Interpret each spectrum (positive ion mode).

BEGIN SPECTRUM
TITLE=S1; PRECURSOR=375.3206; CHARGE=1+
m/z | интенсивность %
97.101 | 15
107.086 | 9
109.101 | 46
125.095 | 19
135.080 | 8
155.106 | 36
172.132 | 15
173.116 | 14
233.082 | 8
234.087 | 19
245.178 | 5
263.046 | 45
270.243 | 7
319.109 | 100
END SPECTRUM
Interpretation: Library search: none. No confident formula. By mass alone: 155.106 C9H15O2+, 135.080 C9H11O+, 109.101 C8H13+, 97.101 C7H13+. Retention time: 18.5 min.

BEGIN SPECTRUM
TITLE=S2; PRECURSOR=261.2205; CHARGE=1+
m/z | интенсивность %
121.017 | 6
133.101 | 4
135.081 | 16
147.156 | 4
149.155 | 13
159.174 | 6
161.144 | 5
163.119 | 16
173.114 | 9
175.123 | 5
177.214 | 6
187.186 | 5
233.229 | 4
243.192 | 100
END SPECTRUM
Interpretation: Ion formula C18H29O+; adduct and structure open. A better scan would help confirm this. Some main peaks are unassigned, so the spectrum may be mixed. Retention time: 17.8 min.

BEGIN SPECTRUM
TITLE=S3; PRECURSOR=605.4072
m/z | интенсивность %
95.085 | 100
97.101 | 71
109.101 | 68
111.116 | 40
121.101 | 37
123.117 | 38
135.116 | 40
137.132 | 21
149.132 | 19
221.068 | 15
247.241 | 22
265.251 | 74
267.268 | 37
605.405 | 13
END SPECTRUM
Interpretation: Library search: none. No confident formula. By mass alone: 149.132 C11H17+, 137.132 C10H17+, 135.116 C10H15+, 123.117 C9H15+, 121.101 C9H13+, 111.116 C8H15+, 109.101 C8H13+, 97.101 C7H13+, 95.085 C7H11+. Retention time: 14.7 min.

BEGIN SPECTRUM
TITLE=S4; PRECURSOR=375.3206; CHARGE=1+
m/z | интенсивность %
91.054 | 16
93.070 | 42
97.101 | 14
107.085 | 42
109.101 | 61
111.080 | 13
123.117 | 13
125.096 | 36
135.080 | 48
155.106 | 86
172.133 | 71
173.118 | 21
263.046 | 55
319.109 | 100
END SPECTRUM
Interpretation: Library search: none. No confident formula. By mass alone: 173.118 C9H17O3+, 172.133 C9H18NO2+, 155.106 C9H15O2+, 135.080 C9H11O+, 125.096 C8H13O+, 123.117 C9H15+, 111.080 C7H11O+, 109.101 C8H13+, 107.085 C8H11+, 97.101 C7H13+, 93.070 C7H9+, 91.054 C7H7+. Commonly read as 91.054 (benzyl or tropylium), though other structures fit. Retention time: 17.5 min.

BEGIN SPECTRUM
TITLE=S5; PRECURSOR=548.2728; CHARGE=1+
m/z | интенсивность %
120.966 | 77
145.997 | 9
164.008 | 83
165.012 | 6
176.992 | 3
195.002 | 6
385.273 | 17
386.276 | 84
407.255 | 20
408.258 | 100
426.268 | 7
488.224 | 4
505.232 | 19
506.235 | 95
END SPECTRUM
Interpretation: Ion formula C27H44NNaO7P+; adduct and structure open. Retention time: 15.1 min.

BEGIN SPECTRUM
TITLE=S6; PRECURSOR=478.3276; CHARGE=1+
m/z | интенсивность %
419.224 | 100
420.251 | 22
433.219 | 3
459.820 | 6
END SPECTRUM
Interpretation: Ion formula probably C24H49NO6P+. Retention time: 18.0 min.

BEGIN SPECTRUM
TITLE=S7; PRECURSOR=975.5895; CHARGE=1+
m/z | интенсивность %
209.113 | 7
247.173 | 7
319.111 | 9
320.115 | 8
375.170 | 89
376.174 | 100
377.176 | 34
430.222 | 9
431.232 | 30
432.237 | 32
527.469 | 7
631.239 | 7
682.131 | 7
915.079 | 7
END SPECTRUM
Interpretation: Ion formula probably C58H87O8P2+. The selected precursor is its M+2 isotope peak. Retention time: 15.5 min.

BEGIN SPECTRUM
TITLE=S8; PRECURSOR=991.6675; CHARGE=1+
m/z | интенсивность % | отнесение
478.361 | 16 | 
496.345 | 100 | 
497.175 | 1 | 
510.383 | 7 | C26H58NO4P2+
599.483 | 39 | 
932.745 | 1 | 
END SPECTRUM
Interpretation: Ion formula C48H101N2O14P2+; adduct and structure open. A better scan would help confirm this. Retention time: 18.1 min.

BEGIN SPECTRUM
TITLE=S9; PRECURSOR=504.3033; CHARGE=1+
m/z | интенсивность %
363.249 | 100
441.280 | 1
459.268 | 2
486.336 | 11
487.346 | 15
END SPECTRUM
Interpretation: Ion formula probably C23H48NNaO7P+. A better scan would help confirm this. Retention time: 17.6 min.

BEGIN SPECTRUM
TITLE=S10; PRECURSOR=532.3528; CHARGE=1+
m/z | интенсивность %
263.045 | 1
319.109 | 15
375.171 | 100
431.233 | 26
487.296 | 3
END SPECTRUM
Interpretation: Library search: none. Formula candidates: C31H51NO4P+ (score 0.82, explains 100%). If right, neutral C31H50NO4P, [M+H]+. Assuming C31H51NO4P+: main product ions: 431.233 C25H36O4P+, 375.171 C21H28O4P+, 319.109 C17H20O4P+. Retention time: 18.0 min.

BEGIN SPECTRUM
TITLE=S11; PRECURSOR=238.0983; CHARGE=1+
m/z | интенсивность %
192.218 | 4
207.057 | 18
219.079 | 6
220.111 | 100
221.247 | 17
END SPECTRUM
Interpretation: Ion formula C13H17ClNO+; adduct and structure open. A better scan would help confirm this. Some main peaks are unassigned, so the spectrum may be mixed. Retention time: 14.2 min.

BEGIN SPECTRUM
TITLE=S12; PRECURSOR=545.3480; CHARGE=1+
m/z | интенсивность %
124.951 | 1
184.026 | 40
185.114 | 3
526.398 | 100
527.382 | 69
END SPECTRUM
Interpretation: Ion formula probably C31H50N2O4P+. This ion alone may not settle the call. Some main peaks are unassigned, so the spectrum may be mixed. Retention time: 15.4 min.

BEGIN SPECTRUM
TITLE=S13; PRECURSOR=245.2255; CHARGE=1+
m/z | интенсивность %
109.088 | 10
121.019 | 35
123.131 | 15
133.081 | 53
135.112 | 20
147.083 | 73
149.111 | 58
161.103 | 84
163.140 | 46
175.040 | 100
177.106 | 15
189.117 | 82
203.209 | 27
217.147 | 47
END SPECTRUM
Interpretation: Ion formula C18H29+; adduct and structure open. A better scan would help confirm this. Some main peaks are unassigned, so the spectrum may be mixed. Retention time: 16.0 min.

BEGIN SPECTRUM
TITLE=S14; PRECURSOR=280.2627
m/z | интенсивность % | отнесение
95.085 | 6 | C7H11+ loss of C11H23NO
109.101 | 6 | C8H13+ loss of C10H21NO
114.091 | 3 | C6H12NO+ loss of C12H22
121.101 | 4 | C9H13+ loss of C9H21NO
123.117 | 5 | C9H15+ loss of C9H19NO
128.107 | 4 | C7H14NO+ loss of C11H20
135.117 | 4 | C10H15+ loss of C8H19NO
149.132 | 5 | C11H17+ loss of C7H17NO
163.148 | 3 | C12H19+ loss of C6H15NO
165.164 | 4 | C12H21+ loss of C6H13NO
179.179 | 3 | C13H23+ loss of C5H11NO
245.226 | 35 | C18H29+ loss of H2O + NH3
263.238 | 48 | 
280.264 | 100 | precursor
END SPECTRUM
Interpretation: Ion formula C18H34NO+; adduct and structure open. Class: Fatty Acyls. Retention time: 18.4 min.

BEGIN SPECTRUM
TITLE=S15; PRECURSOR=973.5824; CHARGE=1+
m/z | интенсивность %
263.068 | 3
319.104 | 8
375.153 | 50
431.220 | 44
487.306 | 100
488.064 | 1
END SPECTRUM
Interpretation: Ion formula probably C58H87O8P2+. A better scan would help confirm this. Retention time: 15.4 min.

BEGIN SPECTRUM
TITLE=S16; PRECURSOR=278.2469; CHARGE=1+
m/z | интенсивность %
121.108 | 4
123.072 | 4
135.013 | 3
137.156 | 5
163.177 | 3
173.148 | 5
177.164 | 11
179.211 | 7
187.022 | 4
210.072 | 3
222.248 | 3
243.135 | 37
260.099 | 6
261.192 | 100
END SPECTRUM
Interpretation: Ion formula C18H32NO+; adduct and structure open. A better scan would help confirm this. Some main peaks are unassigned, so the spectrum may be mixed. Retention time: 17.6 min.

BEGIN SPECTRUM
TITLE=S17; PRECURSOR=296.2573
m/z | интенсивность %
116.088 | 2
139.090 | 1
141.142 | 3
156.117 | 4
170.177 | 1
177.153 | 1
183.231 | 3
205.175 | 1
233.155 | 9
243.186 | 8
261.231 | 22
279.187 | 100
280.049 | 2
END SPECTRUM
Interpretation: Ion formula C18H34NO2+; adduct and structure open. A better scan would help confirm this. Some main peaks are unassigned, so the spectrum may be mixed. Retention time: 14.9 min.

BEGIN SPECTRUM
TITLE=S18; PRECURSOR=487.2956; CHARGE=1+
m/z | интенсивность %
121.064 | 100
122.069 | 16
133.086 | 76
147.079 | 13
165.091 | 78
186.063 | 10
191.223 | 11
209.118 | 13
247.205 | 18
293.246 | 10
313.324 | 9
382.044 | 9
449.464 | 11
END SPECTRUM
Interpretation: Ion formula probably C29H44O4P+. This ion alone may not settle the call. Retention time: 16.5 min.

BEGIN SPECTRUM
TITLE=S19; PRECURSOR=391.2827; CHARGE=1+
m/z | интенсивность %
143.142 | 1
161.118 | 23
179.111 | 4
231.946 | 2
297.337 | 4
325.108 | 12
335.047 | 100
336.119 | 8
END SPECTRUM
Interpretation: Likely formula C24H38O4 ([M+H]+, ion C24H39O4+). Some main peaks are unassigned, so the spectrum may be mixed. Retention time: 15.3 min.

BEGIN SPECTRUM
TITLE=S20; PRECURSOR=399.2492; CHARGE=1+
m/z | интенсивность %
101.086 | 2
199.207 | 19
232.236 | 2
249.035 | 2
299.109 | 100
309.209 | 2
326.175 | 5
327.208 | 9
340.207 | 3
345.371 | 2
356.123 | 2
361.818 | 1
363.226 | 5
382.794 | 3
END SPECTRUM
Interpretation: Ion formula C18H40O7P+; adduct and structure open. A better scan would help confirm this. Some main peaks are unassigned, so the spectrum may be mixed. Retention time: 14.0 min.

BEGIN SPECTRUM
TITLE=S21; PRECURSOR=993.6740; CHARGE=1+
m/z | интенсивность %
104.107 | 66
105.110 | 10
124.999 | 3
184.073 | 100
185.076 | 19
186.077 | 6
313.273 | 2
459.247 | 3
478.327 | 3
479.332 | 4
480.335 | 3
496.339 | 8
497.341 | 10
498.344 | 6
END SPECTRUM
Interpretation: Ion formula probably C48H101N2O14P2+. The selected precursor is its M+2 isotope peak. Retention time: 18.2 min.

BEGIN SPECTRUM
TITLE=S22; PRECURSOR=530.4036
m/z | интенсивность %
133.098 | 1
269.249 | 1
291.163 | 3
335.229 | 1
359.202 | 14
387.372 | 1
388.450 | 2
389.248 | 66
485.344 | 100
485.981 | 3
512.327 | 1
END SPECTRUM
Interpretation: Ion formula probably C29H56NO7+. A better scan would help confirm this. Retention time: 16.3 min.

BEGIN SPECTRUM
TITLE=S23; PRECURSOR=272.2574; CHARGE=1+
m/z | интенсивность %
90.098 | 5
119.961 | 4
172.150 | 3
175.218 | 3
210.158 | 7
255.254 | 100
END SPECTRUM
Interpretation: Ion formula C16H34NO2+; adduct and structure open. Retention time: 17.2 min.

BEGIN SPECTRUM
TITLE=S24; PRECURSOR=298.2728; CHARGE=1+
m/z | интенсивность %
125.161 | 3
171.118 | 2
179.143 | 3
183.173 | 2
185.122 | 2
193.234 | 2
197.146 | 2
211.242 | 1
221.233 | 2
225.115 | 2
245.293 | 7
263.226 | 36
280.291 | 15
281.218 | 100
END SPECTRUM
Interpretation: Ion formula C18H36NO2+; adduct and structure open. A better scan would help confirm this. Some main peaks are unassigned, so the spectrum may be mixed. Retention time: 15.6 min.

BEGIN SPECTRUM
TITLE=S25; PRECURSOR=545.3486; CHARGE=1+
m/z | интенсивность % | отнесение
104.107 | 18 | C5H14NO+
118.091 | 2 | 
120.906 | 3 | 
182.048 | 3 | 
184.073 | 100 | C5H15NO4P+
185.076 | 20 | 
250.145 | 4 | 
287.318 | 3 | 
287.332 | 3 | 
316.234 | 3 | 
318.234 | 3 | 
481.070 | 2 | 
513.397 | 3 | 
527.335 | 3 | 
END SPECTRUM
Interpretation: Ion formula probably C31H50N2O4P+. This ion alone may not settle the call. Retention time: 16.5 min.

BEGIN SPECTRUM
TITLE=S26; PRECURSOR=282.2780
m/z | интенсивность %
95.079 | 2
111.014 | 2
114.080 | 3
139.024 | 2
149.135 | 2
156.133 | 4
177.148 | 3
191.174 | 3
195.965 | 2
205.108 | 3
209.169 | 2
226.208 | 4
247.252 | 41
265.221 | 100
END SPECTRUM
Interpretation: Ion formula probably C18H36NO+. Some main peaks are unassigned, so the spectrum may be mixed. Retention time: 15.6 min.

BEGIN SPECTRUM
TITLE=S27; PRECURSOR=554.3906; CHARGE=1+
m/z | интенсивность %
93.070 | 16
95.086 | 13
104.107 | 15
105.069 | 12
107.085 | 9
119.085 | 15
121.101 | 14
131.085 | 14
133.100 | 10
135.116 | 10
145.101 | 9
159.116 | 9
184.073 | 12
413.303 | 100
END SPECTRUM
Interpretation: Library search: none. No confident formula. By mass alone: 159.116 C12H15+, 145.101 C11H13+, 135.116 C10H15+, 133.100 C10H13+, 131.085 C10H11+, 121.101 C9H13+, 119.085 C9H11+, 107.085 C8H11+, 105.069 C8H9+, 104.107 C5H14NO+, 95.086 C7H11+, 93.070 C7H9+. Retention time: 18.0 min.

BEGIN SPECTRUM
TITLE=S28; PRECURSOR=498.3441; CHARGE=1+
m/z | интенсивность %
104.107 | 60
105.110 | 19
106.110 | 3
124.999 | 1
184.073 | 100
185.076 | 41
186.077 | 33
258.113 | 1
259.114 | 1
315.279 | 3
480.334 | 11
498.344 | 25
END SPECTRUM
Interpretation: Ion formula probably C24H51NO7P+. The selected precursor is its M+2 isotope peak. Retention time: 18.0 min.

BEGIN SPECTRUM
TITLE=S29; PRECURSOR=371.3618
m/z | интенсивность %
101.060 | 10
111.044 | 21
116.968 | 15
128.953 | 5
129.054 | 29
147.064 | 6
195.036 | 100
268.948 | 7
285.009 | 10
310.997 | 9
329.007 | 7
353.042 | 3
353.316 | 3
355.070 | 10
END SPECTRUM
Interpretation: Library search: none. No confident formula. By mass alone: 129.054 C6H9O3+, 111.044 C6H7O2+, 101.060 C5H9O2+. Retention time: 16.2 min.

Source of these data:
Organism or sample type: Mus musculus
Instrument: LTQ Orbitrap Velos
Sample metadata: material: brain cortex; strain: C57BL/6J; extract: MPLEx chloroform/methanol, lipid phase; treatment: mock (PBS); time: 2 days; method: LC-MS/MS lipidomics, positive mode, C18 150 mm
Project: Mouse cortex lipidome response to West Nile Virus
Keywords: omics, lipidomics, WNV
Repository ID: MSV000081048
